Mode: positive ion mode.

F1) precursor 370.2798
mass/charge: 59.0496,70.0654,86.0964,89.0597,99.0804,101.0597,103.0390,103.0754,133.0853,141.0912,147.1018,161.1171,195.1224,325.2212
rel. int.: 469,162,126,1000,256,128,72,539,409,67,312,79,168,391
Best ion formula, uncertain: C17H40NO7+. Confidence 0.64. Retention 2.9 min.
Annotated peaks: 325.2212 = C15H33O7+ (C2H7N lost); 195.1224 = C8H19O5+; 161.1171 = C8H17O3+; 147.1018 = C7H15O3+; 141.0912 = C8H13O2+; 133.0853 = C6H13O3+; 103.0754 = C5H11O2+; 103.0390 = C4H7O3+; 101.0597 = C5H9O2+; 99.0804 = C6H11O+; 89.0597 = C4H9O2+; 59.0496 = C3H7O+
Possible structures for C17H36O7 [M+NH4]+ (probability): 0.19 CCCCOCCOCCOCCOCCOCCOCCOC; 0.03 COCCOCCOCCOCCOCCOCCOC(C)(C)C; 0.78 not listed

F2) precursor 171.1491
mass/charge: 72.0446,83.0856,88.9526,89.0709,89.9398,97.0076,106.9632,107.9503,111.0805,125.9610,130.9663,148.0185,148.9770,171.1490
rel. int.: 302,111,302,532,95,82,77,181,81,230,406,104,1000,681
Best ion formula, uncertain: C9H19N2O+. Some main peaks are unassigned, so the spectrum may be mixed. Retention 3.0 min.

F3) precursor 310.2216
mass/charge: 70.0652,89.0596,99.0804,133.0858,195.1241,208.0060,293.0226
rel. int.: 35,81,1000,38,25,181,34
Best ion formula, uncertain: C14H32NO6+. Confidence 0.79. Retention 2.9 min.
Annotated peaks: 99.0804 = C6H11O+; 89.0596 = C4H9O2+

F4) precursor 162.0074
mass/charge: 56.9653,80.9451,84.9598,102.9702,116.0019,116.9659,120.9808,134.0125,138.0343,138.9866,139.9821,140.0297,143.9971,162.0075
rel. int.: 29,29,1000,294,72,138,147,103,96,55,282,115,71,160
Likely metal adduct ion. Confidence 0.64. Retention 2.8 min.

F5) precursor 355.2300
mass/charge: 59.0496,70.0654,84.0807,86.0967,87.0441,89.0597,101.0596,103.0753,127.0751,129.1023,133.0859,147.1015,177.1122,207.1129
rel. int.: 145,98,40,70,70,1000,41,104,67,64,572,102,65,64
[M+H]+ of C16H34O8; a weak lead is COCCOCCOCCOCCOCCOCCOCCCO or something close to it. Class: Organooxygen compounds. Confidence 0.51. Retention 2.8 min.
Annotated peaks: 177.1122 = C8H17O4+; 147.1015 = C7H15O3+; 133.0859 = C6H13O3+; 127.0751 = C7H11O2+; 103.0753 = C5H11O2+; 101.0596 = C5H9O2+; 89.0597 = C4H9O2+; 87.0441 = C4H7O2+; 59.0496 = C3H7O+
Possible structures for C16H34O8 [M+H]+ (probability): 0.23 COCCOCCOCCOCCOCCOCCOCCOC; 0.05 COCCOCCOCCOCCOCCOCCOCCCO; 0.72 not listed

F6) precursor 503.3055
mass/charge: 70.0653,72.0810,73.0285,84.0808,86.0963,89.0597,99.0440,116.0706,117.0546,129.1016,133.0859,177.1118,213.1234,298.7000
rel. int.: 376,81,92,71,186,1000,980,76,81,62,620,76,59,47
By mass alone: 133.0859 C6H13O3+, 117.0546 C5H9O3+, 116.0706 C5H10NO2+, 99.0440 C5H7O2+, 89.0597 C4H9O2+, 86.0963 C5H12N+, 84.0808 C5H10N+, 73.0285 C3H5O2+, 72.0810 C4H10N+, 70.0653 C4H8N+. Retention 2.9 min.

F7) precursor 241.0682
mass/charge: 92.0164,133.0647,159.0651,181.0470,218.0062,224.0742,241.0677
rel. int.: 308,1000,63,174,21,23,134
Composition C9H14NaO6+; not identified further. This scan alone may not settle the call. Some main peaks are unassigned, so the spectrum may be mixed. Retention 2.9 min.

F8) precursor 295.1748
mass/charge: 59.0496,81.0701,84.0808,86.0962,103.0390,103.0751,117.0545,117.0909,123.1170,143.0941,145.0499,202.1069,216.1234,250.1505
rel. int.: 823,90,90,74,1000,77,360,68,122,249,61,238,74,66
C13H27O7+; most likely C13H26O7 as [M+H]+. No structure assigned. This scan alone may not settle the call. Confidence 0.88. Retention 2.8 min.
Annotated peaks: 145.0499 = C6H9O4+; 123.1170 = C9H15+; 117.0909 = C6H13O2+; 117.0545 = C5H9O3+; 103.0751 = C5H11O2+; 103.0390 = C4H7O3+; 81.0701 = C6H9+; 59.0496 = C3H7O+

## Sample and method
Organism or sample type: Homo sapiens
Mass spectrometer: Q Exactive
Preparation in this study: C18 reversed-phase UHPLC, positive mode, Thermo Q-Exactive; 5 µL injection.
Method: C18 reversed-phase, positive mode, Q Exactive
Time: 19:00
Project: SEED - - part 1 Jan 2018
Tags: SEED, Human
